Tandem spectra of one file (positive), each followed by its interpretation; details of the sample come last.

{"spectrum": "S1", "pepmass": 592.3204, "ms2": [[104.1084, 35, "C5H14NO+"], [184.0734, 34], [409.2554, 43], [410.2557, 9], [533.2475, 100, "C23H43NaO10P+ loss of C3H9N"], [534.2534, 26], [535.2538, 7], [592.3236, 16, "C26H52NNaO10P+ precursor"]]}
ID: A weak lead: LPC 18:1;O3, C26H52NO10P, [M+Na]+. Another ion of the same compound would help confirm this. RT 231 s.

{"spectrum": "S2", "pepmass": 308.2215, "ms2": [[123.0692, 4], [136.0771, 7], [179.1307, 12], [192.1338, 5], [193.1406, 4], [262.2131, 19], [290.2110, 66, "C18H28NO2+ loss of H2O"], [291.2124, 17], [292.2248, 5], [308.2203, 100, "C18H30NO3+ precursor"]]}
ID: Ion C18H30NO3+, likely [M+H]+ of C18H29NO3; structure open. This scan alone may not settle the call. RT 247 s.
Chance of each structure for C18H29NO3 [M+H]+: O=C(O)CC1(CN2CC3(CCCCC3)CC2=O)CCCCC1 25%; something else 75%

{"spectrum": "S3", "pepmass": 519.2983, "ms2": [[211.1525, 22, "C13H23S+"], [241.1971, 18], [251.1786, 26, "C19H23+"], [269.1913, 18], [349.2886, 100, "C23H41S+ loss of C3H6O8"], [350.2889, 28], [367.2998, 84, "C23H43OS+ loss of C3H4O7"], [368.3030, 26], [385.3045, 17], [447.2533, 20, "C26H39O4S+ loss of H8O4"]]}
ID: [M+H]+ of C26H46O8S; a weak lead is CC(CCC(CCO)OS(=O)(=O)O)C1CCC2C3C(O)CC4CC(O)CCC4(C)C3CC(O)C12C or something close to it. RT 256 s.
Chance of each structure for C26H46O8S [M+H]+: CC(CCC(CCO)OS(=O)(=O)O)C1CCC2C3C(O)CC4CC(O)CCC4(C)C3CC(O)C12C 24%; something else 76%

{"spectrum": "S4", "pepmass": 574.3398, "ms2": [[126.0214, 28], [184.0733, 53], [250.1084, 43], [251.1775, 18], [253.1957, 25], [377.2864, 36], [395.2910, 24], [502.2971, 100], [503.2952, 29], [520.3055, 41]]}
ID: Precursor loses 3 H2O to 520.3055. No confident formula. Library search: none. RT 265 s.

{"spectrum": "S5", "pepmass": 519.2995, "ms2": [[213.1632, 25, "C16H21+"], [253.1949, 23, "C19H25+"], [295.2415, 17], [349.2856, 28], [367.2979, 100], [368.3017, 28], [385.3072, 62], [386.3101, 17], [465.2656, 49, "C26H41O5S+ loss of 3 H2O"], [466.2674, 17]]}
ID: Ion C26H47O8S+, likely [M+H]+ of C26H46O8S; structure open. RT 272 s.
Chance of each structure for C26H46O8S [M+H]+: CC(CCC(CCO)OS(=O)(=O)O)C1CCC2C3C(O)CC4CC(O)CCC4(C)C3CC(O)C12C 10%; CC(CCC(O)CCOS(=O)(=O)O)C1CCC2C3C(O)CC4CC(O)CCC4(C)C3CC(O)C12C (in silico) 8%; CC(CCC(O)C(C)OS(=O)(=O)O)C1CCC2C3C(O)CC4CC(O)CCC4(C)C3CC(O)C12C (in silico) 4%; something else 78%

{"spectrum": "S6", "pepmass": 483.2768, "ms2": [[135.1185, 25], [145.1018, 36, "C11H13+"], [159.1176, 33, "C12H15+"], [201.1645, 36, "C15H21+"], [213.1633, 30, "C16H21+"], [227.1809, 24], [241.1959, 25], [253.1972, 33, "C16H29S+"], [367.2988, 27, "C23H43OS+ loss of C3O5"], [385.3088, 100, "C26H41O2+ loss of H2O4S"]]}
ID: The ion is C26H43O6S+. Likely class: Steroids and steroid derivatives. This scan alone may not settle the call. RT 274 s.

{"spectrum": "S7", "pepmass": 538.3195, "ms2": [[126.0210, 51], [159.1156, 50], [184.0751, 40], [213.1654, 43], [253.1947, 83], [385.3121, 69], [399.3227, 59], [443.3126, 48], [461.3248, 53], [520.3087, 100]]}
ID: Precursor loses H2O to 520.3087. Tentative formulas, best first: C29H48NO6S+ 0.67. If C29H48NO6S+: peaks explained: 520.3087 C29H46NO5S+, 461.3248 C28H45O5+, 443.3126 C28H43O4+, 399.3227 C27H43O2+, 253.1947 C19H25+, 159.1156 C12H15+, 126.0210 C2H8NO3S+. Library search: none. RT 275 s.

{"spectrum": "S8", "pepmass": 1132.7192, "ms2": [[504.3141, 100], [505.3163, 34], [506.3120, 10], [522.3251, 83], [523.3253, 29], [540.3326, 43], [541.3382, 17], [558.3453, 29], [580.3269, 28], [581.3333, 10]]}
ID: The ion is C58H106N3O14S2+. Another ion of the same compound would help confirm this. Much of the strong signal is not assigned to this ion. RT 287 s.

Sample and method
Source given for the study: animalia
MS platform: maXis
Preparation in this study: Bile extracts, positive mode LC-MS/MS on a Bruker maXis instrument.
Material: bile
Method: positive mode LC-MS/MS, maXis
Project: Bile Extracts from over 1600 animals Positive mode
